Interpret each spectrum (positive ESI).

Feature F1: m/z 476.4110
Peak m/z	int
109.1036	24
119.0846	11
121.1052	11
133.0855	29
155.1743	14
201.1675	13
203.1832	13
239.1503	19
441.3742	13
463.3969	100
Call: Tentative composition C30H54NO3+. Estimated probability 0.59. RT = 8.0 min.
Peak assignments: m/z 119.0846 C9H11+; m/z 441.3742 C30H49O2+ (loss of H2O + NH3)

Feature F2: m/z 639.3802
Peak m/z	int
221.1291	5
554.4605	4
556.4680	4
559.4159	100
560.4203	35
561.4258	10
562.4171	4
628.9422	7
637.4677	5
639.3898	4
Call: C29H60NaO11S+; most likely C29H60O11S as [M+Na]+. No structure assigned. Estimated probability 0.84. RT = 8.2 min.
Peak assignments: m/z 559.4159 C29H60NaO8+ (loss of SO3)
Possible structures for C29H60O11S [M+Na]+ (probability): CCCCCCCCCCCCCCCOCCOCCOCCOCCOCCOCCOCCOS(=O)(=O)O (in silico) 20%; something else 80%

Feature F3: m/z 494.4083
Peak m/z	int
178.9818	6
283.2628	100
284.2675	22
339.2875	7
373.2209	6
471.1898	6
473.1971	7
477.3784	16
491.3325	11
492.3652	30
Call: Tentative composition C26H56NO7+. A better scan would help confirm this. Some main peaks are unassigned, so the spectrum may be mixed. RT = 7.6 min

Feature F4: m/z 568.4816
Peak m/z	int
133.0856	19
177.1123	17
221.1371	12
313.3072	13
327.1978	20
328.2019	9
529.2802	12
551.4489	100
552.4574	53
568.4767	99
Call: Tentatively CCCCCCCCCCCCCCCCOCCOCCOCCOCCOCCOCCOCCO or a related isomer (C30H62O8, [M+NH4]+). Class: Organooxygen compounds. Estimated probability 0.52. RT = 7.9 min.
Peak assignments: m/z 327.1978 C14H31O8+; m/z 551.4489 C30H63O8+ (loss of NH3); m/z 568.4767 C30H66NO8+ (precursor)
Possible structures for C30H62O8 [M+NH4]+ (probability): CCCCCCCCCCCCCCCCOCCOCCOCCOCCOCCOCCOCCO 52%; CCCCCCCCC(CCCCCC)COCCOCCOCCOCCOCCOCCOCCO 4%; something else 44%

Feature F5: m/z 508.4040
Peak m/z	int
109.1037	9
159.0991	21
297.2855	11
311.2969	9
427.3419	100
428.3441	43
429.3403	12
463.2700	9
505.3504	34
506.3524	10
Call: Tentative composition C30H54NO5+. A better scan would help confirm this. Estimated probability 0.75. RT = 7.9 min.
Peak assignments: m/z 159.0991 C8H15O3+; m/z 427.3419 C25H47O5+ (loss of C5H7N)

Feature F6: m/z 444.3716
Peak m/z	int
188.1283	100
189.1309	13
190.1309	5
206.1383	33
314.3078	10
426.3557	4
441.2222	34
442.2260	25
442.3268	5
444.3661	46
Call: Tentative composition C25H50NO5+. Estimated probability 0.57. RT = 7.6 min.
Peak assignments: m/z 188.1283 C9H18NO3+; m/z 206.1383 C9H20NO4+; m/z 426.3557 C25H48NO4+ (loss of H2O); m/z 444.3661 C25H50NO5+ (precursor)

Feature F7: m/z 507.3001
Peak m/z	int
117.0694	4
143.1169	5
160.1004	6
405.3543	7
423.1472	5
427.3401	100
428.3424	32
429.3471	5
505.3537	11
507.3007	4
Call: Tentatively CCCCCCCCCCCCCCCOCCOCCOCCOCCOS(=O)(=O)O or a related isomer (C23H48O8S, [M+Na]+). Class: Organic sulfuric acids and derivatives. A better scan would help confirm this. Estimated probability 0.56. RT = 7.9 min.
Peak assignments: m/z 117.0694 C9H9+; m/z 427.3401 C23H48NaO5+ (loss of SO3)
Possible structures for C23H48O8S [M+Na]+ (probability): CCCCCCCCCCCCCCCOCCOCCOCCOCCOS(=O)(=O)O 56%; something else 44%

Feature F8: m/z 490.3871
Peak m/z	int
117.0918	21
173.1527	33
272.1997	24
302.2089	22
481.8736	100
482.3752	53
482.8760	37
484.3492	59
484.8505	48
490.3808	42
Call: Tentative composition C30H52NO4+. A better scan would help confirm this. RT = 8.0 min

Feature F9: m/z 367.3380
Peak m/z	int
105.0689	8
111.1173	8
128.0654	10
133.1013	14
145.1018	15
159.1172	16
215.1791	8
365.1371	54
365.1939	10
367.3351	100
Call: Tentative composition C27H43+. A better scan would help confirm this. RT = 7.9 min

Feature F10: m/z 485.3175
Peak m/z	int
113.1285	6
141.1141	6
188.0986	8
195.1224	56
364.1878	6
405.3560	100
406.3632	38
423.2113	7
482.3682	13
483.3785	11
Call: C23H49O8S+; most likely C23H48O8S as [M+H]+. No structure assigned. A better scan would help confirm this. Estimated probability 0.78. RT = 8.0 min.
Peak assignments: m/z 195.1224 C8H19O5+; m/z 405.3560 C23H49O5+ (loss of SO3)
Possible structures for C23H48O8S [M+H]+ (probability): CCCCCCCCCCCCCCCOCCOCCOCCOCCOS(=O)(=O)O 37%; something else 63%

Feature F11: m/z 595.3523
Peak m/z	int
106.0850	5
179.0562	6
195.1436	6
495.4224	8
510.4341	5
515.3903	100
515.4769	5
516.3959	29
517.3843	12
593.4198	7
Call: Tentatively CCCCCCCCCCCCCCCOCCOCCOCCOCCOCCOCCOS(=O)(=O)O or a related isomer (C27H56O10S, [M+Na]+). This ion alone may not settle the call. Estimated probability 0.54. RT = 8.1 min.
Peak assignments: m/z 515.3903 C27H56NaO7+ (loss of SO3)

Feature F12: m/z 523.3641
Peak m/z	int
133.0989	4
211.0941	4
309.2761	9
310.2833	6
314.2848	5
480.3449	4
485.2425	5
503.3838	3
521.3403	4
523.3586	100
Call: Tentative composition C28H52NaO7+. This ion alone may not settle the call. RT = 7.7 min

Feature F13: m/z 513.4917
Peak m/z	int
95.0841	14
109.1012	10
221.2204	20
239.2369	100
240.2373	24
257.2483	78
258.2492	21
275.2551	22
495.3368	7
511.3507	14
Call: Tentative composition C32H65O4+. A better scan would help confirm this. Estimated probability 0.84. RT = 7.6 min.
Peak assignments: m/z 95.0841 C7H11+; m/z 109.1012 C8H13+; m/z 239.2369 C16H31O+; m/z 257.2483 C16H33O2+; m/z 275.2551 C16H35O3+

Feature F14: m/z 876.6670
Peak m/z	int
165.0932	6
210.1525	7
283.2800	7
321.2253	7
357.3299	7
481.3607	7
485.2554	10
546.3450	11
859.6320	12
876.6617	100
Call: Composition C44H94NO15+; not identified further. A better scan would help confirm this. RT = 7.8 min

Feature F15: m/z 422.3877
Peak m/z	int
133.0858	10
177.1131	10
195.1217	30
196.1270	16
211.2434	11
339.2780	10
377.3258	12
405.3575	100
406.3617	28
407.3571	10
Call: Tentative composition C23H52NO5+. A better scan would help confirm this. Estimated probability 0.69. RT = 7.7 min.
Peak assignments: m/z 195.1217 C8H19O5+; m/z 377.3258 C21H45O5+ (loss of C2H7N); m/z 405.3575 C23H49O5+ (loss of NH3)
Possible structures for C23H48O5 [M+NH4]+ (probability): 2-[2-[2-(2-pentadecoxyethoxy)ethoxy]ethoxy]ethanol, CCCCCCCCCCCCCCCOCCOCCOCCOCCO 24%; something else 76%

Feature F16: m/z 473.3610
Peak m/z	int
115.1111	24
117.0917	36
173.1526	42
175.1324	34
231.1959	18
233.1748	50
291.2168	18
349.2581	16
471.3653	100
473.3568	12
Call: Tentative composition C30H49O4+. A better scan would help confirm this. Estimated probability 0.73. RT = 8.1 min.
Peak assignments: m/z 115.1111 C7H15O+; m/z 117.0917 C6H13O2+; m/z 173.1526 C10H21O2+; m/z 175.1324 C9H19O3+; m/z 231.1959 C13H27O3+; m/z 233.1748 C12H25O4+; m/z 473.3568 C30H49O4+ (precursor)
Possible structures (probability): Cycloastragenol, CC(C)(O)C1CCC(C)(C2C(O)CC3(C)C4CC(O)C5C(C)(C)C(O)CCC56CC46CCC23C)O1 as [M+H-H2O]+ 13%; Argentatine A, CC(C)(O)C1CCC(C)(C2C(O)CC3(C)C4CCC5C(C)(C)C(=O)CCC56CC46CCC23C)O1 as [M+H]+ 5%; Incanilin, CC(C)(O)C1CCC(C)(C2C(O)CC3(C)C4=C(CCC23C)C2(C)CCC(=O)C(C)(C)C2CC4)O1 as [M+H]+ 4%; something else 78%

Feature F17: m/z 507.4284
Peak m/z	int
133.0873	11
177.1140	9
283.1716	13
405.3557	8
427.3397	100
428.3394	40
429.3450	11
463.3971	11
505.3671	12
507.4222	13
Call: Tentative composition C28H59O7+. This ion alone may not settle the call. Estimated probability 0.52. RT = 8.0 min.
Peak assignments: m/z 283.1716 C12H27O7+; m/z 405.3557 C23H49O5+; m/z 427.3397 C25H47O5+ (loss of C3H12O2); m/z 463.3971 C26H55O6+ (loss of C2H4O); m/z 507.4222 C28H59O7+ (precursor)

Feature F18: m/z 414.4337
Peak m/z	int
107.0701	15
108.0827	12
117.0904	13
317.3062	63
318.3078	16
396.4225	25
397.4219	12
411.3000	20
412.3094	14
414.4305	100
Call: Tentative composition C26H56NO2+. A better scan would help confirm this. Some main peaks are unassigned, so the spectrum may be mixed. RT = 7.7 min

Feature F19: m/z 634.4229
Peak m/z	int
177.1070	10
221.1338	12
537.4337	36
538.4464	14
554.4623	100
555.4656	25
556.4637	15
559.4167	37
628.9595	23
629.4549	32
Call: Tentative composition C29H64NO11S+. A better scan would help confirm this. RT = 8.2 min

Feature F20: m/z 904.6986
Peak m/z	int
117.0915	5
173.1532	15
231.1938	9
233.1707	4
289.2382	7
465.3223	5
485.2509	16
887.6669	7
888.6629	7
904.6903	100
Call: Tentative composition C46H98NO15+. This ion alone may not settle the call. Estimated probability 0.62. RT = 7.8 min.
Peak assignments: m/z 117.0915 C6H13O2+; m/z 173.1532 C10H21O2+; m/z 231.1938 C13H27O3+; m/z 233.1707 C12H25O4+; m/z 465.3223 C27H45O6+; m/z 887.6669 C46H95O15+ (loss of NH3); m/z 888.6629 C45H94NO15+ (loss of CH4); m/z 904.6903 C46H98NO15+ (precursor)

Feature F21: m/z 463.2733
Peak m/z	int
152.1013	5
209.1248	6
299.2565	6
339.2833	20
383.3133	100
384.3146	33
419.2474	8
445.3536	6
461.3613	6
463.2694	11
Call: C21H44NaO7S+; most likely C21H44O7S as [M+Na]+. No structure assigned. A better scan would help confirm this. Estimated probability 0.74. RT = 7.6 min.
Peak assignments: m/z 299.2565 C18H35O3+; m/z 339.2833 C19H40NaO3+; m/z 383.3133 C21H44NaO4+ (loss of SO3); m/z 463.2694 C21H44NaO7S+ (precursor)
Possible structures for C21H44O7S [M+Na]+ (probability): 2-[2-(2-pentadecoxyethoxy)ethoxy]ethyl hydrogen sulfate, CCCCCCCCCCCCCCCOCCOCCOCCOS(=O)(=O)O 49%; something else 51%

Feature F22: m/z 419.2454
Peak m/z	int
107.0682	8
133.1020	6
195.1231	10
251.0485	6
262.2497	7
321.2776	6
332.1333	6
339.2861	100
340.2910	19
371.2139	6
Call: Tentative composition C19H40NaO6S+. This ion alone may not settle the call. Estimated probability 0.62. RT = 7.7 min.
Peak assignments: m/z 107.0682 C4H11O3+; m/z 195.1231 C8H19O5+; m/z 321.2776 C19H38NaO2+ (loss of H2O4S); m/z 339.2861 C19H40NaO3+ (loss of SO3)

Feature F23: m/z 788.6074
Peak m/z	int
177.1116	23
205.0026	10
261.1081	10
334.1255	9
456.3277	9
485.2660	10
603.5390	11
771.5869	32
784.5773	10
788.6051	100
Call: Composition C40H86NO13+; not identified further. A better scan would help confirm this. RT = 7.9 min

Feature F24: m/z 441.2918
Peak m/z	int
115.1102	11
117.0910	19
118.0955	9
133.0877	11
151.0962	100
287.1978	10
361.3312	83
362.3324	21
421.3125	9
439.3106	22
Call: C21H45O7S+; most likely C21H44O7S as [M+H]+. No structure assigned. A better scan would help confirm this. Estimated probability 0.72. RT = 7.8 min.
Peak assignments: m/z 115.1102 C7H15O+; m/z 117.0910 C6H13O2+; m/z 151.0962 C6H15O4+; m/z 361.3312 C21H45O4+ (loss of SO3)
Possible structures for C21H44O7S [M+H]+ (probability): 2-[2-(2-pentadecoxyethoxy)ethoxy]ethyl hydrogen sulfate, CCCCCCCCCCCCCCCOCCOCCOCCOS(=O)(=O)O 44%; something else 56%

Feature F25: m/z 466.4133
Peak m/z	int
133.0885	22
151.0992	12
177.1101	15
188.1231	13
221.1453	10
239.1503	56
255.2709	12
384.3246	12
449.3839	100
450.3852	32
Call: Tentative composition C25H56NO6+. A better scan would help confirm this. Estimated probability 0.79. RT = 7.7 min.
Peak assignments: m/z 449.3839 C25H53O6+ (loss of NH3)

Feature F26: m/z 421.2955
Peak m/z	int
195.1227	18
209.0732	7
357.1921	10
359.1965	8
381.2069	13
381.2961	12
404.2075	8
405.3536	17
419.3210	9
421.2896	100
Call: Tentative composition C23H42NaO5+. This ion alone may not settle the call. RT = 7.7 min

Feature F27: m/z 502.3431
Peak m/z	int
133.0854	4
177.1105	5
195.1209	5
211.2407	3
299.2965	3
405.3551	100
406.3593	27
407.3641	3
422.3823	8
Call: Tentatively CCCCCCCCCCCCCCCOCCOCCOCCOCCOS(=O)(=O)O or a related isomer (C23H48O8S, [M+NH4]+). Estimated probability 0.52. RT = 8.0 min.
Peak assignments: m/z 177.1105 C8H17O4+; m/z 405.3551 C23H49O5+ (loss of H3NO3S)
Possible structures for C23H48O8S [M+NH4]+ (probability): CCCCCCCCCCCCCCCOCCOCCOCCOCCOS(=O)(=O)O 52%; something else 48%

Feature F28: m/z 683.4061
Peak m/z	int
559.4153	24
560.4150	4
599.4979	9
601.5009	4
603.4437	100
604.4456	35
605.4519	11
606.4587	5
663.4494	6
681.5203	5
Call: C31H64NaO12S+; most likely C31H64O12S as [M+Na]+. No structure assigned. A better scan would help confirm this. Estimated probability 0.71. RT = 8.2 min.
Peak assignments: m/z 559.4153 C29H60NaO8+; m/z 603.4437 C31H64NaO9+ (loss of SO3)
Possible structures for C31H64O12S [M+Na]+ (probability): CCCCCCCCCCCCCCCOCCOCCOCCOCCOCCOCCOCCOCCOS(=O)(=O)O (in silico) 15%; something else 85%

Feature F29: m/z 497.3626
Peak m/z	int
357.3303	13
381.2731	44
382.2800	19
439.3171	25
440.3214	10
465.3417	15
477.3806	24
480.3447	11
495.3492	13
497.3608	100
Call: Tentative composition C30H50NaO4+. This ion alone may not settle the call. RT = 7.9 min

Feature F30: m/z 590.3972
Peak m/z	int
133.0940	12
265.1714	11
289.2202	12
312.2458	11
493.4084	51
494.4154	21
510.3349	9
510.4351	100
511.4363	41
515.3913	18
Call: Tentative composition C27H60NO10S+. A better scan would help confirm this. RT = 8.1 min

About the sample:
Source: Homo sapiens
Acquired on: maXis
Sample: material: skin swab
Project: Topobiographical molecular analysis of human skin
